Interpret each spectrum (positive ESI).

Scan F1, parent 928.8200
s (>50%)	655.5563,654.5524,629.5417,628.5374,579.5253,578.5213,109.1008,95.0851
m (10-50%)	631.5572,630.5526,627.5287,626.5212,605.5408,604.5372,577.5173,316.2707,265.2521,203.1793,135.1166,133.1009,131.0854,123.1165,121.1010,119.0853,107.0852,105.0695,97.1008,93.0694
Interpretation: Ion formula C59H108NO6+; adduct and structure open. The selected precursor is its M+2 isotope peak. RT = 28.0 min

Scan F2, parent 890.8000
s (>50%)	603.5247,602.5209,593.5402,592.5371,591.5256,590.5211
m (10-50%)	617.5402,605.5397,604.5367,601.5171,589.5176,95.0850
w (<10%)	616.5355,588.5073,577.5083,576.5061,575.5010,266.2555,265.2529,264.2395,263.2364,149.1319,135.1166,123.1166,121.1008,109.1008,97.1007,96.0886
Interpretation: Ion formula C56H106NO6+; adduct and structure open. The selected precursor is its M+2 isotope peak. RT = 28.0 min

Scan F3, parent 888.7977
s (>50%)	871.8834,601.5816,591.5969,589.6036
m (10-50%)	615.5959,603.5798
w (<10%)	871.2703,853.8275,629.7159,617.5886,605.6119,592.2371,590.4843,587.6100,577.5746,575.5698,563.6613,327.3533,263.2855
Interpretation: Tentative composition C56H106NO6+. This scan alone may not settle the call. RT = 28.1 min

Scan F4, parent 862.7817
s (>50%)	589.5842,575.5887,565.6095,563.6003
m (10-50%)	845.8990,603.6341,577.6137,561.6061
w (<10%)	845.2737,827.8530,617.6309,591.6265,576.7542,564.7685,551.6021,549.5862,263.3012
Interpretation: Ion formula C54H104NO6+; adduct and structure open. This scan alone may not settle the call. RT = 28.1 min

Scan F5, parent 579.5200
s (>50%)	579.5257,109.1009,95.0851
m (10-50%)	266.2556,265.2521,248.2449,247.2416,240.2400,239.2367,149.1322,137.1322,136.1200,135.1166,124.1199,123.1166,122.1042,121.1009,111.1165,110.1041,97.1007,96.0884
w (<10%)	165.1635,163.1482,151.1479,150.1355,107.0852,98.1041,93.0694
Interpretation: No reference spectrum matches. No confident formula. By mass alone: 165.1635 C12H21+, 163.1482 C12H19+, 151.1479 C11H19+, 149.1322 C11H17+, 137.1322 C10H17+, 135.1166 C10H15+, 123.1166 C9H15+, 121.1009 C9H13+, 111.1165 C8H15+, 109.1009 C8H13+, 107.0852 C8H11+, 97.1007 C7H13+, 95.0851 C7H11+, 93.0694 C7H9+. RT = 28.2 min

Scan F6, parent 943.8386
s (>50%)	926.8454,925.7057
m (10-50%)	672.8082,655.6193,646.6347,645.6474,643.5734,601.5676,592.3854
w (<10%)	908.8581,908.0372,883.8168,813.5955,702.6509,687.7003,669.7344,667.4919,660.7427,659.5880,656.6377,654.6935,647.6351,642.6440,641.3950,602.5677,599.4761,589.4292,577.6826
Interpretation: Tentative composition C59H111N2O6+. Another ion of the same compound would help confirm this. RT = 28.2 min

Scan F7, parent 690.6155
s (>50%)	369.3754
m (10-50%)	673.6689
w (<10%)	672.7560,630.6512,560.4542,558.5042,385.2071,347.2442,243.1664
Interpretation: Tentative composition C47H80NO2+. This scan alone may not settle the call. RT = 28.3 min

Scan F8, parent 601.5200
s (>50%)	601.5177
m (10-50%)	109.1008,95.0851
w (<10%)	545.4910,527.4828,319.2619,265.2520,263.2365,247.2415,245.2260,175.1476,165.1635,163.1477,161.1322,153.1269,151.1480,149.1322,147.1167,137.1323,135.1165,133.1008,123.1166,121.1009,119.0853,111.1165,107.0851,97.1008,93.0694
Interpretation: Likely formula C39H70O5 ([M+H-H2O]+, ion C39H69O4+). (p = 0.85). RT = 28.3 min.
Annotated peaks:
  601.5177 precursor
  545.4910 C36H65O3+
  527.4828 C36H63O2+
  319.2619 C21H35O2+
  265.2520 C18H33O+
  263.2365 C18H31O+
  247.2415 C18H31+
  245.2260 C18H29+
  175.1476 C13H19+
  165.1635 C12H21+
  163.1477 C12H19+
  161.1322 C12H17+
  153.1269 C10H17O+
  151.1480 C11H19+
  149.1322 C11H17+
  147.1167 C11H15+
  137.1323 C10H17+
  135.1165 C10H15+
  133.1008 C10H13+
  123.1166 C9H15+
  121.1009 C9H13+
  119.0853 C9H11+
  111.1165 C8H15+
  109.1008 C8H13+
  107.0851 C8H11+
  97.1008 C7H13+
  95.0851 C7H11+
  93.0694 C7H9+

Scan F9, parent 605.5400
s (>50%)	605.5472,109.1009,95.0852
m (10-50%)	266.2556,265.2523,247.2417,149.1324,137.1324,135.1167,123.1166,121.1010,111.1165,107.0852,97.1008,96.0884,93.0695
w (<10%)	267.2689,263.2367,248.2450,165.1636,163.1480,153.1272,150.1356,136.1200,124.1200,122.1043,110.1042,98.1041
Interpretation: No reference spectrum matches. Candidate ion formulas, none certain: C41H69N2O+ 0.14. By mass alone: 165.1636 C12H21+, 163.1480 C12H19+, 153.1272 C10H17O+, 149.1324 C11H17+, 137.1324 C10H17+, 135.1167 C10H15+, 123.1166 C9H15+, 121.1010 C9H13+, 111.1165 C8H15+, 109.1009 C8H13+, 107.0852 C8H11+, 97.1008 C7H13+, 95.0852 C7H11+, 93.0695 C7H9+. RT = 28.3 min

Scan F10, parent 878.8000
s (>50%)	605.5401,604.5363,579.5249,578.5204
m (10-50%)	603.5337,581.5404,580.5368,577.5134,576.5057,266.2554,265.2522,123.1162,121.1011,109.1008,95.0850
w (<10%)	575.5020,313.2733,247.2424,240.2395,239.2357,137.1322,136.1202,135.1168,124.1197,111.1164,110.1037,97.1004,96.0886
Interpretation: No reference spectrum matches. No confident formula. By mass alone: 137.1322 C10H17+, 135.1168 C10H15+, 123.1162 C9H15+, 121.1011 C9H13+, 111.1164 C8H15+, 109.1008 C8H13+, 97.1004 C7H13+, 95.0850 C7H11+. RT = 28.3 min

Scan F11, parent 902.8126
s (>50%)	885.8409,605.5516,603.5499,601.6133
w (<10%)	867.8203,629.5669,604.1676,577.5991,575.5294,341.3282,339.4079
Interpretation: Ion formula C57H108NO6+; adduct and structure open. RT = 28.4 min

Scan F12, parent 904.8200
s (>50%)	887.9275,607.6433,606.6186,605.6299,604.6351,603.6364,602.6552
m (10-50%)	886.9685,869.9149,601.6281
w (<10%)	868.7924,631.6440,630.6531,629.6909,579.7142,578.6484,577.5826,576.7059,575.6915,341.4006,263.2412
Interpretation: Ion formula C57H108NO6+; adduct and structure open. The selected precursor is its M+2 isotope peak. RT = 28.4 min

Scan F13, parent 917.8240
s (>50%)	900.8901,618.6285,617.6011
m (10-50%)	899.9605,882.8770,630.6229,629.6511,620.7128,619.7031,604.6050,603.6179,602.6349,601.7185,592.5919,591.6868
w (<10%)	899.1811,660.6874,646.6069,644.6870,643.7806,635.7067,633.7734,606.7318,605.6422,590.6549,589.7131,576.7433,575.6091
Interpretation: Tentative composition C57H109N2O6+. Another ion of the same compound would help confirm this. RT = 28.4 min

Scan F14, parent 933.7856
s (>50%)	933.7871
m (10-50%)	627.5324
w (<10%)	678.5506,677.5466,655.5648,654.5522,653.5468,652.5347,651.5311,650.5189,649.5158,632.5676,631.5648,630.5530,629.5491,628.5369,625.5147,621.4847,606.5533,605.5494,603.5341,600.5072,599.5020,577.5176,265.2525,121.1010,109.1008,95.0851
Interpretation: Tentative composition C59H106NaO6+. RT = 28.4 min.
Annotated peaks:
  933.7871 precursor
  677.5466 C43H74NaO4+
  649.5158 C41H70NaO4+
  621.4847 C39H66NaO4+
  605.5494 C39H73O4+
  603.5341 C39H71O4+
  265.2525 C18H33O+
  121.1010 C9H13+
  109.1008 C8H13+
  95.0851 C7H11+

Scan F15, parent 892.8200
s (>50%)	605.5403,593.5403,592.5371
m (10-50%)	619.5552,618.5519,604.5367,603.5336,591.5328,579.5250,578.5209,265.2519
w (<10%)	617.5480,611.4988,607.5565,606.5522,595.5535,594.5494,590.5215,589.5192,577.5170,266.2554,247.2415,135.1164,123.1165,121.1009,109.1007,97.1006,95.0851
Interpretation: Ion formula C56H108NO6+; adduct and structure open. The selected precursor is its M+2 isotope peak. RT = 28.5 min

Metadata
Source: Homo sapiens
Instrument: LTQ Velos ETD
Material: blood plasma
Method: LC-MS/MS lipidomics, positive mode
Data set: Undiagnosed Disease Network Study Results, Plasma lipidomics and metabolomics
